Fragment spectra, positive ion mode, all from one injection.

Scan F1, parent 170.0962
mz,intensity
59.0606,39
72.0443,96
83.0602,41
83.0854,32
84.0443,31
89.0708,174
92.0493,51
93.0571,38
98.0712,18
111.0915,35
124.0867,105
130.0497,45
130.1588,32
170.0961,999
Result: Ion formula probably C12H12N+. Retention time: 11.5 min.

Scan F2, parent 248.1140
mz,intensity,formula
124.0868,999,C6H10N3+
125.0905,102,
137.0820,202,C6H9N4+
148.0867,53,C8H10N3+
161.0819,400,C8H9N4+
179.0924,360,C8H11N4O+
207.0875,62,C9H11N4O2+
220.1189,144,C10H14N5O+
Result: Ion formula probably C11H14N5O2+. Retention time: 11.5 min.

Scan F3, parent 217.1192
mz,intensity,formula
60.0558,259,
80.9478,126,
110.0711,250,C5H8N3+
122.0714,158,C6H8N3+
133.0760,155,C8H9N2+
134.0710,394,C7H8N3+
135.0663,273,C6H7N4+
149.0820,206,C7H9N4+
158.0712,281,C9H8N3+
175.0975,931,C9H11N4+
176.0917,479,
176.1050,174,C9H12N4+•
177.0772,163,
217.1208,999,C10H13N6+ (precursor)
Result: Ion formula probably C10H13N6+. Retention time: 11.6 min.

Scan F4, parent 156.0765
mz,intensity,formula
69.0447,336,C3H5N2+
70.0651,77,C4H8N+
97.0759,126,C5H9N2+
98.0474,518,
98.0963,101,
109.0759,72,
110.0712,999,C5H8N3+ histidine immonium
111.0915,117,
112.0867,85,C5H10N3+
114.0912,167,
114.1024,152,
115.0500,95,C4H7N2O2+
138.1024,124,
139.0740,435,C6H9N3O+•
Result: Likely histidine, NC(Cc1c[nH]cn1)C(=O)O (C6H9N3O2, [M+H]+). Retention time: 11.6 min.
Structure candidates for C6H9N3O2 [M+H]+, most likely first: histidine, NC(Cc1c[nH]cn1)C(=O)O: 76%; other: 24%

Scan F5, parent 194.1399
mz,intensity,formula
83.0603,299,C4H7N2+
89.0596,406,
110.0713,484,C5H8N3+
111.0440,287,
111.0915,614,C6H11N2+
112.0869,530,C5H10N3+
125.0596,460,
136.0868,981,C7H10N3+
151.0975,509,C7H11N4+
152.1179,370,C8H14N3+
153.0545,999,
153.1132,541,C7H13N4+
177.1132,670,
194.1400,987,C9H16N5+ (precursor)
Result: Ion formula probably C9H16N5+. Retention time: 11.6 min.

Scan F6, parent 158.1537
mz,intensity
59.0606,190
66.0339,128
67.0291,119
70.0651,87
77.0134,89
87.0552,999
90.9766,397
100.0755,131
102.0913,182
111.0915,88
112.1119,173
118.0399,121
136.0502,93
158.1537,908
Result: Ion C9H20NO+, likely [M+H]+ of C9H19NO; structure open. Retention time: 11.7 min.

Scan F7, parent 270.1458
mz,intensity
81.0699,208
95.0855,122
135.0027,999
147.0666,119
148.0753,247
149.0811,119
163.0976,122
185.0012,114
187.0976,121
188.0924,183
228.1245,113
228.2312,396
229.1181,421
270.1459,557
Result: Fragments with one fitting formula: 163.0976 C8H11N4+, 147.0666 C7H7N4+, 95.0855 C7H11+, 81.0699 C6H9+. Retention time: 11.7 min.

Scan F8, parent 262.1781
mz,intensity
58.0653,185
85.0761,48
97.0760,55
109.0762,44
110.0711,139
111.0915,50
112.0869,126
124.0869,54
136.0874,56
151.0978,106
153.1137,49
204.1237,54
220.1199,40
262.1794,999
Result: Fragments with one fitting formula: 153.1137 C7H13N4+, 151.0978 C7H11N4+, 112.0869 C5H10N3+, 111.0915 C6H11N2+, 97.0760 C5H9N2+, 85.0761 C4H9N2+, 58.0653 C3H8N+. Retention time: 11.7 min.

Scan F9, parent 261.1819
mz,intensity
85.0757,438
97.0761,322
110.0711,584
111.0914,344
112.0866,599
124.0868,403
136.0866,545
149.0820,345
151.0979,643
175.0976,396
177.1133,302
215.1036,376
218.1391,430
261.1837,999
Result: Tentative formulas, best first: C13H21N6+ 0.64. Under C13H21N6+: fragment formulas: 218.1391 C11H16N5+, 175.0976 C9H11N4+, 151.0979 C7H11N4+, 149.0820 C7H9N4+, 136.0866 C7H10N3+, 124.0868 C6H10N3+, 112.0866 C5H10N3+, 111.0914 C6H11N2+, 110.0711 C5H8N3+, 97.0761 C5H9N2+, 85.0757 C4H9N2+. Retention time: 11.7 min.

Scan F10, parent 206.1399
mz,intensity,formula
58.0653,277,C3H8N+
73.0647,448,
112.0869,298,C5H10N3+
116.0527,334,
124.0869,379,C6H10N3+
137.0820,542,C6H9N4+
148.0866,430,C8H10N3+
163.0974,312,C8H11N4+
164.0924,297,C7H10N5+
165.0768,330,
165.1134,758,C8H13N4+
179.0925,269,
189.1134,381,C10H13N4+
206.1399,999,C10H16N5+ (precursor)
Result: Ion formula probably C10H16N5+. Retention time: 11.8 min.

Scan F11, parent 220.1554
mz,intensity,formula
110.0714,194,C5H8N3+
111.0914,174,C6H11N2+
112.0868,264,C5H10N3+
136.0867,200,C7H10N3+
137.0820,592,C6H9N4+
138.1019,118,C7H12N3+
151.0975,124,C7H11N4+
161.0820,146,C8H9N4+
162.1021,147,C9H12N3+
177.1132,205,
178.1087,415,C8H12N5+
179.0926,999,
179.1281,111,C9H15N4+
220.1550,334,C11H18N5+ (precursor)
Result: Ion formula probably C11H18N5+. Retention time: 11.8 min.

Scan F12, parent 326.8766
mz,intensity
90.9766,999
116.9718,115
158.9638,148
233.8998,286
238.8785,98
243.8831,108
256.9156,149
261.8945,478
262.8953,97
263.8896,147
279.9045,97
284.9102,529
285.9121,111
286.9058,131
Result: Reads as inorganic or metal-containing ion. Retention time: 11.8 min.

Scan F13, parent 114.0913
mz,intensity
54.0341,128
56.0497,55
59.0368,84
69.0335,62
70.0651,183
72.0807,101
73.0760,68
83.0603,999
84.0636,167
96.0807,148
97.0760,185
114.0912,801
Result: Ion C6H12NO+, likely [M+H]+ of C6H11NO; structure open. Retention time: 11.9 min.

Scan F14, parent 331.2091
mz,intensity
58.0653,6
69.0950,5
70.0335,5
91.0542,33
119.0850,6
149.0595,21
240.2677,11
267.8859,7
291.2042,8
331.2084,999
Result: Fragments with one fitting formula: 119.0850 C9H11+, 91.0542 C7H7+, 58.0653 C3H8N+. Retention time: 11.9 min.

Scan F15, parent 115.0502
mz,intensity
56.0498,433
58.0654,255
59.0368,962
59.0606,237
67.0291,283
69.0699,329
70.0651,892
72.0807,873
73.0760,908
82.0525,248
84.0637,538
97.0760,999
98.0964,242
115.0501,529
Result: Ion formula probably C4H7N2O2+. This spectrum alone may not be enough to confirm it. Retention time: 11.9 min.

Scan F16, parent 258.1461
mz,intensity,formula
58.0654,231,C3H8N+
60.0558,272,
109.0757,121,C6H9N2+
110.0711,246,C5H8N3+
122.0718,119,C6H8N3+
133.0760,188,C8H9N2+
134.0711,167,C7H8N3+
142.1591,193,
158.0709,256,C9H8N3+
175.0973,459,C9H11N4+
176.0930,157,C8H10N5+
216.1251,297,C11H14N5+
217.1191,999,C10H13N6+
258.1436,576,C12H16N7+ (precursor)
Result: Ion formula probably C12H16N7+. Another ion of the same compound would help confirm this. Retention time: 11.9 min.

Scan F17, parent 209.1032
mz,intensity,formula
81.0698,185,C6H9+
95.0854,177,C7H11+
97.0759,211,C5H9N2+
110.0714,191,C5H8N3+
122.0712,322,C6H8N3+
123.0795,199,
124.0867,170,C6H10N3+
141.0546,357,
150.1021,326,C8H12N3+
163.0977,694,C8H11N4+
164.0813,177,C8H10N3O+
167.0925,175,C7H11N4O+
169.0494,999,
209.1036,186,C9H13N4O2+ (precursor)
Result: Ion formula probably C9H13N4O2+. A better scan would help confirm this. Retention time: 11.9 min.

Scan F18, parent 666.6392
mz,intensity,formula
311.2939,999,C20H39O2+
312.2973,116,
666.6465,113,C42H84NO4+ (precursor)
Result: Ion formula probably C42H84NO4+. Retention time: 11.9 min.
Structure candidates for C42H84NO4 [M]+, most likely first: dimethylbis[2-(octadecanoyloxy)ethyl]azanium, CCCCCCCCCCCCCCCCCC(=O)OCC[N+](C)(C)CCOC(=O)CCCCCCCCCCCCCCCCC: 30%; other: 70%

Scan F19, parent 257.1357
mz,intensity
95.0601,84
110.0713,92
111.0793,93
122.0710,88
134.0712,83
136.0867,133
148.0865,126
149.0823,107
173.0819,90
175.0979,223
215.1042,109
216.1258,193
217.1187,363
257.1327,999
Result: Fragments with one fitting formula: 149.0823 C7H9N4+, 148.0865 C8H10N3+, 136.0867 C7H10N3+, 134.0712 C7H8N3+, 122.0710 C6H8N3+, 110.0713 C5H8N3+, 95.0601 C5H7N2+. Retention time: 11.9 min.

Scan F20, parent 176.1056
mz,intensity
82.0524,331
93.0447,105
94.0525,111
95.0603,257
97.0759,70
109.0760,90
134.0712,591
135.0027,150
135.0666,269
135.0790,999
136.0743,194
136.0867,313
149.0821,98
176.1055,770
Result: Fragments with one fitting formula: 149.0821 C7H9N4+, 136.0867 C7H10N3+, 135.0666 C6H7N4+, 134.0712 C7H8N3+, 109.0760 C6H9N2+. Retention time: 11.9 min.

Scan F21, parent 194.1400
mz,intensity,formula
83.0603,373,C4H7N2+
89.0596,775,
109.0760,352,C6H9N2+
110.0713,736,C5H8N3+
111.0916,637,C6H11N2+
112.0869,659,C5H10N3+
125.0596,464,
136.0869,999,C7H10N3+
151.0973,547,C7H11N4+
152.1178,400,C8H14N3+
153.0545,864,
153.1131,643,C7H13N4+
177.1132,710,
194.1399,908,C9H16N5+ (precursor)
Result: Ion formula probably C9H16N5+. Retention time: 12.0 min.

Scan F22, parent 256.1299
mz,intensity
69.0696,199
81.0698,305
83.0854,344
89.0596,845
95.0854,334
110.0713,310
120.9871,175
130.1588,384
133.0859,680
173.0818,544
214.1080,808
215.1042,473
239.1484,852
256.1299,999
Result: Neutral losses: C6H10O4 to 110.0713. Fragments with one fitting formula: 173.0818 C9H9N4+, 133.0859 C6H13O3+, 130.1588 C8H20N+, 110.0713 C5H8N3+, 95.0854 C7H11+, 89.0596 C4H9O2+, 83.0854 C6H11+, 81.0698 C6H9+, 69.0696 C5H9+. Retention time: 12.0 min.

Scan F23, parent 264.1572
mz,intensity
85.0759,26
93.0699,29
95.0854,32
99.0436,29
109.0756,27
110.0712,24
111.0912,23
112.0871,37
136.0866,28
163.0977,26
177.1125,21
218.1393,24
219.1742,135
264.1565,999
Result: Fragments with one fitting formula: 163.0977 C8H11N4+, 112.0871 C5H10N3+, 111.0912 C6H11N2+, 99.0436 C5H7O2+, 95.0854 C7H11+, 93.0699 C7H9+, 85.0759 C4H9N2+. Retention time: 12.0 min.

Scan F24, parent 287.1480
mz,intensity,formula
58.0654,41,
69.0335,53,C4H5O+
113.0596,999,C6H9O2+
287.1463,183,C14H23O6+ (precursor)
Result: [M+H]+ of C14H22O6; a weak lead is C=C(C)C(=O)OCCOCCOCCOC(=O)C(=C)C or something close to it. Retention time: 12.0 min.
Structure candidates for C14H22O6 [M+H]+, most likely first: C=C(C)C(=O)OCCOCCOCCOC(=O)C(=C)C: 40%; other: 60%

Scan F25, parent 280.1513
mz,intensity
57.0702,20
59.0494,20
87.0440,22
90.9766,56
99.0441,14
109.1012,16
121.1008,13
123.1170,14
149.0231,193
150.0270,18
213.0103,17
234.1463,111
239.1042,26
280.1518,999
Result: Neutral losses: CH2O2 to 234.1463. Fragments with one fitting formula: 123.1170 C9H15+, 121.1008 C9H13+, 109.1012 C8H13+, 99.0441 C5H7O2+, 87.0440 C4H7O2+, 59.0494 C3H7O+, 57.0702 C4H9+. Retention time: 12.0 min.

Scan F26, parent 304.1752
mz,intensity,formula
91.0541,118,C7H7+
113.0595,999,C6H9O2+
212.2370,66,
Result: [M+NH4]+ of C14H22O6; a weak lead is C=C(C)C(=O)OCCOCCOCCOC(=O)C(=C)C or something close to it. Likely class: Carboxylic acids and derivatives. Retention time: 12.0 min.
Structure candidates for C14H22O6 [M+NH4]+, most likely first: C=C(C)C(=O)OCCOCCOCCOC(=O)C(=C)C: 44%; other: 56%

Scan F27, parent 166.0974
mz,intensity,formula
59.0606,41,C2H7N2+
83.0602,204,C4H7N2+
84.0443,41,C4H6NO+
124.0868,999,C6H10N3+
125.0710,94,C6H9N2O+
125.0820,562,
148.0866,152,C8H10N3+
149.0706,58,C8H9N2O+
149.0821,57,
166.0970,596,C8H12N3O+ (precursor)
Result: Ion C8H12N3O+, likely [M+H]+ of C8H11N3O; structure open. Retention time: 12.0 min.
Structure candidates for C8H11N3O [M+H]+, most likely first: N-(2,5-dimethylpyrimidin-4-yl)acetamide, CC(=O)Nc1nc(C)ncc1C (in silico): 9%; CC(=O)Nc1cnc(C)nc1C (in silico): 4%; CC(=O)Nc1nc(C)cnc1C (in silico): 4%; other: 83%

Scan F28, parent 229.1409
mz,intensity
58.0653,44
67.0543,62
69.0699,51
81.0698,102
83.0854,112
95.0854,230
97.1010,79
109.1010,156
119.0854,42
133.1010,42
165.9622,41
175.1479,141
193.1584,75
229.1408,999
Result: Fragments with one fitting formula: 58.0653 C3H8N+. Retention time: 12.0 min.

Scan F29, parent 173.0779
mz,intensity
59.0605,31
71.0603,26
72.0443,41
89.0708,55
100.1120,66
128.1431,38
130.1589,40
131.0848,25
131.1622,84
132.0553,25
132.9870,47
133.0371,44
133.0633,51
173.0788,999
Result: Fragments with one fitting formula: 71.0603 C3H7N2+. Retention time: 12.0 min.

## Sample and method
Source given for the study: built environment
Acquired on: Q Exactive
Setting: teaching building
Extract: 50% ethanol
Material: metal surface swab
Method: C18 positive ESI Q Exactive Plus
Surface location: door_handle_labOrOffice
Study: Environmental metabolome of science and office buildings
